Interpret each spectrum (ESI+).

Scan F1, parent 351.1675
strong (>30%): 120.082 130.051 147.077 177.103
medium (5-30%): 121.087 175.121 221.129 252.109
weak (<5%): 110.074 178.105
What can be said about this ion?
Tentatively Gly-Phe-Gln, NCC(=O)NC(Cc1ccccc1)C(=O)NC(CCC(N)=O)C(=O)O or a related isomer (C16H22N4O5, [M+H]+). Retention 2.7 min.
Ranked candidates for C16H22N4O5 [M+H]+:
- Gly-Phe-Gln, NCC(=O)NC(Cc1ccccc1)C(=O)NC(CCC(N)=O)C(=O)O 0.69
- not listed 0.31
Peak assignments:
- 221.129 C12H17N2O2+
- 177.103 C10H13N2O+
- 175.121 C6H15N4O2+
- 147.077 C5H11N2O3+
- 130.051 C5H8NO3+
- 120.082 C8H10N+

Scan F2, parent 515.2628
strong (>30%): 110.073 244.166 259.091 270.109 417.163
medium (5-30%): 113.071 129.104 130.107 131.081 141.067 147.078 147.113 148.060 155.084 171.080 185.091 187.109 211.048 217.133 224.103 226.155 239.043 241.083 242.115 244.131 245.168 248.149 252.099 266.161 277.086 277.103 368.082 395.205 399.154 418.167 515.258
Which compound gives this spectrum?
By mass alone: 147.113 C6H15N2O2+, 113.071 C5H9N2O+. No formula scored well. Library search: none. Retention 2.7 min.

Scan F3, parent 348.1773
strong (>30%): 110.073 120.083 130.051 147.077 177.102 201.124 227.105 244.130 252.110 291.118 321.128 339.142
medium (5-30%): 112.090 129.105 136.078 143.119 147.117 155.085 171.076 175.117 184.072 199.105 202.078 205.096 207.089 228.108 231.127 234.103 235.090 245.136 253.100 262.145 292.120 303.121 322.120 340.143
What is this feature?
Losses from the precursor: C2H7N to 303.121. By mass alone: 147.117 C11H15+, 147.077 C5H11N2O3+, 143.119 C7H15N2O+, 130.051 C5H8NO3+. No formula scored well. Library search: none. Retention 2.8 min.

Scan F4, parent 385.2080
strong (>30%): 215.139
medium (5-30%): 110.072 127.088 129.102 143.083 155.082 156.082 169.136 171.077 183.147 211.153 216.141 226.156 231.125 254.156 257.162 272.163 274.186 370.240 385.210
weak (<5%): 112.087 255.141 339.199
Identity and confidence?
Best ion formula, uncertain: C17H29N4O6+. Retention 2.8 min.
Peak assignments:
- 385.210 precursor
- 272.163 C12H22N3O4+
- 257.162 C11H21N4O3+
- 231.125 C11H19O5+
- 226.156 C11H20N3O2+
- 215.139 C10H19N2O3+
- 171.077 C7H11N2O3+
- 156.082 C11H10N+
- 155.082 C7H11N2O2+
- 143.083 C6H11N2O2+
- 127.088 C6H11N2O+
- 112.087 C5H10N3+
- 110.072 C5H8N3+

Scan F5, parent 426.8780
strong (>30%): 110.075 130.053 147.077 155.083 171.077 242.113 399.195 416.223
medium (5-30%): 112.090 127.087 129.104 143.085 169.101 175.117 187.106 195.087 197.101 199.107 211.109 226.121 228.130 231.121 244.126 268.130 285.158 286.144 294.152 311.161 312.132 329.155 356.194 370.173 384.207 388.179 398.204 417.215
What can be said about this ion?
By mass alone: 171.077 C7H11N2O3+, 147.077 C5H11N2O3+. No formula scored well. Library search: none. Retention 2.8 min.

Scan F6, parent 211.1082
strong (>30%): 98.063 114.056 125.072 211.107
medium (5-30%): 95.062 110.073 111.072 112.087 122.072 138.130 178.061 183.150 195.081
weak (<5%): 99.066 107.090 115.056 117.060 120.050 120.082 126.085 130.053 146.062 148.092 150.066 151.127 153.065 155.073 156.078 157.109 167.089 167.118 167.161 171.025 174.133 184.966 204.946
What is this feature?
Best ion formula, uncertain: C10H15N2O3+. This scan alone may not settle the call. Retention 2.8 min.

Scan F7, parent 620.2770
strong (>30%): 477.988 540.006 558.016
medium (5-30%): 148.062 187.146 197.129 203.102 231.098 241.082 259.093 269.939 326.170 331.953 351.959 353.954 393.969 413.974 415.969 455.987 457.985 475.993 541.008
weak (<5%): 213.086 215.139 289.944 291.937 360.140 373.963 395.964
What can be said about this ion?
Composition C25H42N5O13+; not identified further. This scan alone may not settle the call. Much of the strong signal is not assigned to this ion. Retention 2.9 min.

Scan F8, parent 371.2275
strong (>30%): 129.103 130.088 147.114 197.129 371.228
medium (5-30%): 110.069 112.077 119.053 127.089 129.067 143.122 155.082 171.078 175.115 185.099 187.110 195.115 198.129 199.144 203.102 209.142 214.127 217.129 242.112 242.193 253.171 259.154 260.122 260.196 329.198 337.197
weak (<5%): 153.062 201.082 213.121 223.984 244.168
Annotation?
Ion C17H31N4O5+, likely [M+H]+ of C17H30N4O5; structure open. Retention 2.9 min.
Ranked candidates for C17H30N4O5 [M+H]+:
- Pyroglutamylisoleucyllysine, CCC(C)C(NC(=O)C1CCC(=O)N1)C(=O)NC(CCCCN)C(=O)O 0.11
- PyroGlu-Leu-Lys, CC(C)CC(NC(=O)C1CCC(=O)N1)C(=O)NC(CCCCN)C(=O)O 0.11
- not listed 0.78
Peak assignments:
- 371.228 precursor
- 259.154 C13H23O5+
- 213.121 C5H17N4O5+
- 198.129 C14H16N+
- 197.129 C10H17N2O2+
- 195.115 C10H15N2O2+
- 171.078 C7H11N2O3+
- 155.082 C7H11N2O2+
- 147.114 C6H15N2O2+
- 130.088 C6H12NO2+
- 129.103 C6H13N2O+
- 129.067 C5H9N2O2+

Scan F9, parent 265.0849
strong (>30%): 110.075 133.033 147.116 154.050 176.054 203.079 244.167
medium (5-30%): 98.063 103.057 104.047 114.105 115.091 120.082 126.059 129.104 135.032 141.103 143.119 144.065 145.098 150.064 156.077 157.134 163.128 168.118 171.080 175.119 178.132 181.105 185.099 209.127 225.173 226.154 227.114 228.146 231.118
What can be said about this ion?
Composition C9H17N2O5S+; not identified further. This scan alone may not settle the call. Retention 2.9 min.

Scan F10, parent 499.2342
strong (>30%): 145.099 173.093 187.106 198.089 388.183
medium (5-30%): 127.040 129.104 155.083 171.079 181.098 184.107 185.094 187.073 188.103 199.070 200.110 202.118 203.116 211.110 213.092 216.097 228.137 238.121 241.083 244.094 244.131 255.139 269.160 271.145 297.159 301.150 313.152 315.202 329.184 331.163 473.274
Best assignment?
By mass alone: 129.104 C6H13N2O+, 127.040 C6H7O3+. No formula scored well. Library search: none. Retention 2.9 min.

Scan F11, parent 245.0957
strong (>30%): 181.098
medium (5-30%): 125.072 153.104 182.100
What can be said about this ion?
Tentatively Cyclo(L-Pro-OMet), C[S+]([O-])CCC1NC(=O)C2CCCN2C1=O or a related isomer (C10H16N2O3S, [M+H]+). Class: Carboxylic acids and derivatives. Retention 2.9 min.
Ranked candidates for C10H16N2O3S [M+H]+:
- Cyclo(L-Pro-OMet), C[S+]([O-])CCC1NC(=O)C2CCCN2C1=O 0.63
- not listed 0.37
Peak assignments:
- 181.098 C9H13N2O2+
- 153.104 C8H13N2O+
- 125.072 C6H9N2O+

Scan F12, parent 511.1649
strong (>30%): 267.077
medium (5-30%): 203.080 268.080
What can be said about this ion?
Best ion formula, uncertain: C20H32N4NaO6S2+. Class: Carboxylic acids and derivatives. Retention 2.9 min.
Peak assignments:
- 203.080 C9H12N2NaO2+

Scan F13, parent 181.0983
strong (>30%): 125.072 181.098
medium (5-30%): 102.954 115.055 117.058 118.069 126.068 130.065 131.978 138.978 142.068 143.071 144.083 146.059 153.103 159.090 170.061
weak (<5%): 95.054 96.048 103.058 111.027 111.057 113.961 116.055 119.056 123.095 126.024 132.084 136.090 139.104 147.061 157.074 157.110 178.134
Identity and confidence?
By mass alone: 125.072 C6H9N2O+, 115.055 C9H7+, 111.057 C5H7N2O+. No formula scored well. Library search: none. Retention 2.9 min.

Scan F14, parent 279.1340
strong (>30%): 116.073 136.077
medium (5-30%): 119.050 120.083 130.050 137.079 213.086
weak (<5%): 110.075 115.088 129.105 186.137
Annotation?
Tentatively tyrosyl-proline, NC(Cc1ccc(O)cc1)C(=O)N1CCCC1C(=O)O or a related isomer (C14H18N2O4, [M+H]+). Class: Carboxylic acids and derivatives. This scan alone may not settle the call. Retention 2.9 min.
Ranked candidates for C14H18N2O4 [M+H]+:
- tyrosyl-proline, NC(Cc1ccc(O)cc1)C(=O)N1CCCC1C(=O)O 0.35
- not listed 0.65
Peak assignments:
- 136.077 C8H10NO+
- 130.050 C5H8NO3+
- 119.050 C8H7O+
- 115.088 C5H11N2O+

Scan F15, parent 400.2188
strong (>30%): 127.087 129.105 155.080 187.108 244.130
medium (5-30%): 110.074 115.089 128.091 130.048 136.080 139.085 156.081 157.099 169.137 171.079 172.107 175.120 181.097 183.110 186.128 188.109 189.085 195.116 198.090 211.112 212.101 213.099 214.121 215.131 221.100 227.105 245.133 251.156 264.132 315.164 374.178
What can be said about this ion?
Ion C17H30N5O6+, likely [M+H]+ of C17H29N5O6; structure open. Class: Polypeptides. Retention 3.0 min.
Peak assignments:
- 264.132 C8H18N5O5+
- 244.130 C10H18N3O4+
- 227.105 C10H15N2O4+
- 214.121 C9H16N3O3+
- 213.099 C8H13N4O3+
- 186.128 C13H16N+
- 183.110 C4H15N4O4+
- 181.097 C9H13N2O2+
- 175.120 C6H15N4O2+
- 171.079 C10H9N3+•
- 155.080 C5H9N5O+•
- 127.087 C6H11N2O+

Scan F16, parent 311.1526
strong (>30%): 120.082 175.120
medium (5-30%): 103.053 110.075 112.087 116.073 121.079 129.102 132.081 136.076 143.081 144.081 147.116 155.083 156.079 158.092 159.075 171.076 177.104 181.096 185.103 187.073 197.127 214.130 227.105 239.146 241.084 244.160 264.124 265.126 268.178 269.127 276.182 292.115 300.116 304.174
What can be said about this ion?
By mass alone: 144.081 C10H10N+, 132.081 C9H10N+, 112.087 C5H10N3+. No formula scored well. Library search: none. Retention 3.0 min.

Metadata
Source: Staphylococcus aureus
MS platform: maXis
Preparation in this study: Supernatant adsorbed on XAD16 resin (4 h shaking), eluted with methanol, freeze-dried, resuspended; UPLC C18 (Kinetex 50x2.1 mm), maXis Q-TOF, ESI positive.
Medium: BHI liquid medium
Method: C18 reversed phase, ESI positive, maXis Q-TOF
Setting: anaerobic culture
Strain: JE2
Treatment: monoculture
Material: culture supernatant XAD16 extract
Title: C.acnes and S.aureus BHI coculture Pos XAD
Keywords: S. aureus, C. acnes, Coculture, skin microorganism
